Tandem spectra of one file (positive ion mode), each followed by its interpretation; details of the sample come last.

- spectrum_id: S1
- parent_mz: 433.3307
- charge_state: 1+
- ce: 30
57.071 <60> (C4H9+)
71.086 <100> (C5H11+)
85.102 <67> (C6H13+)
89.060 <14>
97.065 <10> (C6H9O+)
101.060 <6> (C5H9O2+)
111.081 <6> (C7H11O+)
113.060 <6> (C6H9O2+)
115.075 <6> (C6H11O2+)
123.080 <5> (C8H11O+)
133.086 <12>
139.075 <6> (C8H11O2+)
149.023 <74> (C8H5O3+)
169.087 <8> (C9H13O3+)
Ion C27H45O4+, likely [M+H]+ of C27H44O4; structure open. Likely class: Benzene and substituted derivatives. Confidence 0.90. tR 652 s.
Candidates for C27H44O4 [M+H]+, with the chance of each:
- CC(C)CCCCCCCOC(=O)c1ccccc1C(=O)OCCCCCCC(C)C (0.14)
- 2-O-decyl 1-O-nonyl benzene-1,2-dicarboxylate, CCCCCCCCCCOC(=O)c1ccccc1C(=O)OCCCCCCCCC (0.09)
- none of these (0.77)

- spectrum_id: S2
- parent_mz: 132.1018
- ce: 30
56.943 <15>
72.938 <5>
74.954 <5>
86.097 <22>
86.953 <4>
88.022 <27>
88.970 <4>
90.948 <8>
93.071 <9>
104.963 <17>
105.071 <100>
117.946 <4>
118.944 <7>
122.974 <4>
The ion is C6H14NO2+. Some main peaks are unassigned, so the spectrum may be mixed. tR 652 s.

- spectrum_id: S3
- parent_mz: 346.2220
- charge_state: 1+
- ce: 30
58.066 <97> (C3H8N+)
59.050 <90> (C3H7O+)
88.077 <94> (C4H10NO+)
97.065 <100> (C6H9O+)
99.044 <70> (C5H7O2+)
111.081 <73> (C7H11O+)
113.060 <65> (C6H9O2+)
119.011 <58>
155.106 <82>
169.087 <78> (C9H13O3+)
262.213 <60>
Best ion formula, uncertain: C17H32NO6+. This scan alone may not settle the call. Confidence 0.78. tR 653 s.

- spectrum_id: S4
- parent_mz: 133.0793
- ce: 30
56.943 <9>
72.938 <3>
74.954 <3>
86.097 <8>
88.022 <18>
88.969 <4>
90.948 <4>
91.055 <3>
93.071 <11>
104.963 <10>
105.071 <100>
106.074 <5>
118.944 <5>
Best ion formula, uncertain: C5H13N2S+. Some main peaks are unassigned, so the spectrum may be mixed. tR 653 s.

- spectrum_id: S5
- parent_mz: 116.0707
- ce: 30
56.051 <18> (C3H6N+ (C2H4O2 lost))
57.071 <30> (C4H9+ (CHNO2 lost))
59.050 <5> (C3H7O+ (C2H3NO lost))
61.029 <6> (C2H5O2+ (C3H5N lost))
70.066 <100> (C4H8N+ (CH2O2 lost))
71.087 <8>
72.045 <31> (C3H6NO+ (C2H4O lost))
84.045 <35> (C4H6NO+ (CH4O lost))
84.960 <99>
85.065 <8>
88.076 <44> (C4H10NO+ (CO lost))
99.082 <4>
102.971 <9>
116.071 <48> (C5H10NO2+ precursor)
Ion C5H10NO2+, likely [M+H]+ of C5H9NO2; structure open. Confidence 0.75. tR 653 s.

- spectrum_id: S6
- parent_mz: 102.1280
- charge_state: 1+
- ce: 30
55.055 <1> (C4H7+ (C2H9N lost))
57.071 <1> (C4H9+ (C2H7N lost))
58.066 <5> (C3H8N+ (C3H8 lost))
71.050 <1>
72.082 <2> (C4H10N+ (C2H6 lost))
74.097 <14> (C4H12N+ (C2H4 lost))
85.029 <1>
87.069 <1>
102.129 <100> (C6H16N+ precursor)
[M+H]+ of C6H15N, probably Triethylamine, CCN(CC)CC. Likely class: Organonitrogen compounds. Confidence 0.77. tR 654 s.
Candidates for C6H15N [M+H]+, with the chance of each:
- Triethylamine, CCN(CC)CC (0.77)
- none of these (0.23)

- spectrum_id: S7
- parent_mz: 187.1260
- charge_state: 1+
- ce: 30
81.071 <4> (C6H9+)
83.086 <15> (C6H11+)
88.022 <96> (C3H6NS+ (C6H13N lost))
95.086 <4>
109.101 <15> (C8H13+ (CH6N2S lost))
116.953 <7>
119.976 <6>
123.117 <4> (C9H15+ (H4N2S lost))
127.113 <7>
140.940 <6>
142.069 <5> (C7H12NS+ (C2H7N lost))
155.108 <5>
163.966 <3>
187.127 <100> (C9H19N2S+ precursor)
[M+H]+ of C9H18N2S; best candidate, uncertain: 3-cyclohexyl-1,1-dimethylthiourea, CN(C)C(=S)NC1CCCCC1. Confidence 0.60. tR 654 s.
Candidates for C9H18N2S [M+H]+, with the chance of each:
- 3-cyclohexyl-1,1-dimethylthiourea, CN(C)C(=S)NC1CCCCC1 (0.60)
- none of these (0.40)

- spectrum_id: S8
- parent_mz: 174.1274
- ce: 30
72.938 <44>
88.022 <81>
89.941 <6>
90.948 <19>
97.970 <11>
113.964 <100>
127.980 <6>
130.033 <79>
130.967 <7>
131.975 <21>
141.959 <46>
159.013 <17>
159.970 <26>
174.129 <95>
The ion is C12H16N+. Another ion of the same compound would help confirm this. Some main peaks are unassigned, so the spectrum may be mixed. The spectrum may be mixed. tR 654 s.

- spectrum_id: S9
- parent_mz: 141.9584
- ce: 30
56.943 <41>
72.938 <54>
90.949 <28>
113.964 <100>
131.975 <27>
Reads as inorganic or metal-containing ion. Confidence 0.80. tR 654 s.

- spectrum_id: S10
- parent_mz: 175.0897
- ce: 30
72.938 <3>
84.960 <2>
88.022 <100> (C3H6NS+ (C4H9NO lost))
98.960 <4>
113.964 <5>
114.957 <9>
115.964 <5>
116.973 <4>
117.980 <7>
130.033 <94> (C5H8NOS+ (C2H7N lost))
131.086 <2>
132.081 <2>
132.967 <4>
175.089 <12> (C7H15N2OS+ precursor)
Ion C7H15N2OS+, likely [M+H]+ of C7H14N2OS; structure open. Confidence 0.88. tR 654 s.
Candidates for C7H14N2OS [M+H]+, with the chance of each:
- N,N-dimethylmorpholine-4-carbothioamide, CN(C)C(=S)N1CCOCC1 (0.37)
- none of these (0.63)

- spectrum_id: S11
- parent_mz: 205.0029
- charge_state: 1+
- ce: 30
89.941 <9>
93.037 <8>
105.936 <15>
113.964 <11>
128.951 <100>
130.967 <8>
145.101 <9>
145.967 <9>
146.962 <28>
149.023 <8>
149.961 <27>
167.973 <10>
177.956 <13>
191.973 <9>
Reads as inorganic or metal-containing ion. Confidence 0.80. tR 655 s.

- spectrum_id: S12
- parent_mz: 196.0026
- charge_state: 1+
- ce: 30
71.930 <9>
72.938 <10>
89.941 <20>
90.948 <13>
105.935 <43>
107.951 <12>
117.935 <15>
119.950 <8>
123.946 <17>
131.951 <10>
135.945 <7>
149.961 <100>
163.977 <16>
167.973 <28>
Reads as inorganic or metal-containing ion. Confidence 0.80. tR 656 s.

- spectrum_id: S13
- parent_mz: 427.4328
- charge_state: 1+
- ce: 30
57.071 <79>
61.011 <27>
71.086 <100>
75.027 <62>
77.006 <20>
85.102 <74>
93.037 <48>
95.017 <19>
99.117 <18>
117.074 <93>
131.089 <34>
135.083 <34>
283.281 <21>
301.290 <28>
Low-mass fragments fit 99.117 C7H15+, 85.102 C6H13+, 71.086 C5H11+. tR 656 s.

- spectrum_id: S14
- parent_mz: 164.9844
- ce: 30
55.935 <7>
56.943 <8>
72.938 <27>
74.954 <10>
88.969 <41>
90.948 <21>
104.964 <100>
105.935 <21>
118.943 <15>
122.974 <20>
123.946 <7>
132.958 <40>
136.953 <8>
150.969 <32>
Reads as inorganic or metal-containing ion. Confidence 0.80. tR 657 s.

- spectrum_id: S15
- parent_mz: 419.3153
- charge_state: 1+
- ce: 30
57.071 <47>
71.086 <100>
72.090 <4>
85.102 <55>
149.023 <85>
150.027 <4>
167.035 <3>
Low-mass fragments fit 85.102 C6H13+, 71.086 C5H11+. tR 658 s.

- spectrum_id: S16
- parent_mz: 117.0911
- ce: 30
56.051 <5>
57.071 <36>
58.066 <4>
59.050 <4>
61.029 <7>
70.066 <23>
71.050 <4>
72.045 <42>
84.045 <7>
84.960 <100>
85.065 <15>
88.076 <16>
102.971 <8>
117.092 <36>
Neutral losses: C2H4O2 to 57.071. Low-mass fragments fit 88.076 C4H10NO+, 85.065 C5H9O+, 72.045 C3H6NO+, 61.029 C2H5O2+. The spectrum may be mixed. tR 659 s.

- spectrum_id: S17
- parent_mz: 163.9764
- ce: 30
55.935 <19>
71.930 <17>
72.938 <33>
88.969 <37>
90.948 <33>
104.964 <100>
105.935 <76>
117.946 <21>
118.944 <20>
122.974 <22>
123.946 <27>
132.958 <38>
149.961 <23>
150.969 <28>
Reads as inorganic or metal-containing ion. Confidence 0.80. tR 660 s.

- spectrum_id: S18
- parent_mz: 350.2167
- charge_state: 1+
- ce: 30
58.066 <73> (C3H8N+)
63.093 <52>
73.065 <55> (C4H9O+)
101.059 <54> (C5H9O2+)
123.080 <100> (C8H11O+)
132.954 <53>
145.103 <59> (C11H13+)
195.895 <60>
197.154 <68> (C12H21O2+)
204.889 <56>
294.737 <54>
Best ion formula, uncertain: C16H32NO7+. Confidence 0.51. tR 661 s.
Candidates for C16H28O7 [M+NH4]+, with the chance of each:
- CC(=O)OCC1OC(OCCCCO)C(C)C(C)C1OC(C)=O (0.11)
- none of these (0.89)

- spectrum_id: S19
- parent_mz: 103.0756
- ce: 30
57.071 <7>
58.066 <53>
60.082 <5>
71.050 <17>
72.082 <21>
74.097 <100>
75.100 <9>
Best ion formula, uncertain: C5H11O2+. tR 661 s.

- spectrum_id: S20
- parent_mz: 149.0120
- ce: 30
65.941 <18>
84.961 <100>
Reads as inorganic or metal-containing ion. This scan alone may not settle the call. Confidence 0.78. tR 661 s.

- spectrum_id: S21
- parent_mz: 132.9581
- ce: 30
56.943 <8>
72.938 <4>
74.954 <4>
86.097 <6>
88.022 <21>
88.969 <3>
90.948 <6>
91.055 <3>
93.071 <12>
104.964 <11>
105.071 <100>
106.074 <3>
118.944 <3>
Not annotated. The spectrum may be mixed. tR 661 s.

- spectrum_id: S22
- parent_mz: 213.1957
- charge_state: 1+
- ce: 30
53.040 <11> (C4H5+)
57.071 <15> (C4H9+)
61.041 <6>
73.041 <76> (C2H5N2O+)
81.071 <6> (C6H9+)
83.086 <7> (C6H11+)
88.076 <54> (C4H10NO+)
95.086 <9> (C7H11+)
97.102 <10> (C7H13+)
107.086 <5> (C8H11+)
141.001 <100>
158.027 <64>
195.137 <8>
213.197 <58> (C12H25N2O+ precursor)
Ion C12H25N2O+, likely [M+H]+ of C12H24N2O; structure open. Confidence 0.80. tR 663 s.
Candidates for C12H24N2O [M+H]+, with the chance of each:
- CCCCCCCCC=CCNC(N)=O (in silico) (0.11)
- 5-nonyl-4,5-dihydro-1,3-oxazol-2-amine, CCCCCCCCCC1CN=C(N)O1 (0.03)
- none of these (0.86)

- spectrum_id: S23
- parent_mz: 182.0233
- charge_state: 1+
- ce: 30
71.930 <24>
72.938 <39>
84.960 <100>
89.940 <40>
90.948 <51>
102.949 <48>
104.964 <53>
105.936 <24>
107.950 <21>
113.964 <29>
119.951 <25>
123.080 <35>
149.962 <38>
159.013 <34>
Reads as inorganic or metal-containing ion. Confidence 0.80. tR 663 s.

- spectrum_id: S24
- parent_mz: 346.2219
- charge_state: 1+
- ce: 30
74.097 <56> (C4H12N+)
88.076 <100> (C4H10NO+)
97.065 <59> (C6H9O+)
99.044 <50> (C5H7O2+)
111.081 <70> (C7H11O+)
113.060 <57> (C6H9O2+)
123.080 <60> (C8H11O+)
169.087 <56> (C9H13O3+)
195.101 <47>
Best ion formula, uncertain: C17H32NO6+. Confidence 0.74. tR 664 s.

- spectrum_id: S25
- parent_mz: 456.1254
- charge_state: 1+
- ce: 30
71.087 <2>
114.038 <4> (C5H8NS+)
116.071 <3>
120.081 <7> (C8H10N+)
122.027 <10> (C3H8NO2S+)
123.080 <2>
148.075 <7>
160.043 <100> (C6H10NO2S+)
161.048 <3>
176.071 <33> (C10H10NO2+)
178.130 <2>
217.064 <18>
220.042 <7>
335.108 <6> (C16H19N2O4S+)
Tentatively benzylpenicilloyl-cysteine, CC1(C)SC(C(NC(=O)Cc2ccccc2)C(=O)NC(CS)C(=O)O)NC1C(=O)O or a related isomer (C19H25N3O6S2, [M+H]+). Likely class: Carboxylic acids and derivatives. Confidence 0.61. tR 666 s.
Candidates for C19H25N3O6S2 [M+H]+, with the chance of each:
- benzylpenicilloyl-cysteine, CC1(C)SC(C(NC(=O)Cc2ccccc2)C(=O)NC(CS)C(=O)O)NC1C(=O)O (0.61)
- none of these (0.39)

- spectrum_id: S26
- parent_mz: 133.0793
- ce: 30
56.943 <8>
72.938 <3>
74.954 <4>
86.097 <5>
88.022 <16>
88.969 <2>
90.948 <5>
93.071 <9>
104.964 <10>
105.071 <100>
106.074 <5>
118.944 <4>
Best ion formula, uncertain: C5H13N2S+. Some main peaks are unassigned, so the spectrum may be mixed. tR 666 s.

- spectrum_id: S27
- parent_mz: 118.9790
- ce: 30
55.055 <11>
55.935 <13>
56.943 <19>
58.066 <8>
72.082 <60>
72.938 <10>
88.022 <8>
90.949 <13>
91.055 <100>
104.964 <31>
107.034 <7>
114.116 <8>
Reads as inorganic or metal-containing ion. This scan alone may not settle the call. Confidence 0.78. tR 666 s.

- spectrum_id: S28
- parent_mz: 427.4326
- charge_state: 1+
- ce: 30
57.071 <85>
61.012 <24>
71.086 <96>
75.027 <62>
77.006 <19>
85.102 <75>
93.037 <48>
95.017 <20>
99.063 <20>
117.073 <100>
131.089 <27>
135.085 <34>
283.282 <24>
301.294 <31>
Low-mass fragments fit 85.102 C6H13+, 71.086 C5H11+. tR 667 s.

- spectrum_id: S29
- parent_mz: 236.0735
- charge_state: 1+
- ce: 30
57.071 <15> (C4H9+)
81.071 <6> (C6H9+)
86.097 <52>
125.097 <6>
130.943 <6>
137.096 <6> (C9H13O+ (C3HNOS lost))
141.001 <23> (C6H5O2S+ (C6H9N lost))
159.066 <9>
177.091 <8> (C11H13O2+ (CHNS lost))
179.108 <33>
190.122 <10>
191.143 <7>
207.969 <6>
219.049 <100> (C12H11O2S+ (NH3 lost))
[M+NH4]+ of C12H10O2S; best candidate, uncertain: Diphenylsulfone, O=S(=O)(c1ccccc1)c1ccccc1. Confidence 0.53. tR 667 s.
Candidates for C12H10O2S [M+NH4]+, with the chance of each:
- Diphenylsulfone, O=S(=O)(c1ccccc1)c1ccccc1 (0.53)
- none of these (0.47)

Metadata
Organism or sample type: Homo sapiens
Instrument: Agilent 6545 QTOF
Run details: strain: MDA-MB-231; extract: 80% methanol; genotype: KDM2B knockdown (shKDM2B); material: breast cancer cells; chromatography: Reversed phase; Agilent InfityLab Poroshell 120 SB-C18 (100 x 2.1mm, 2.7um)
Study: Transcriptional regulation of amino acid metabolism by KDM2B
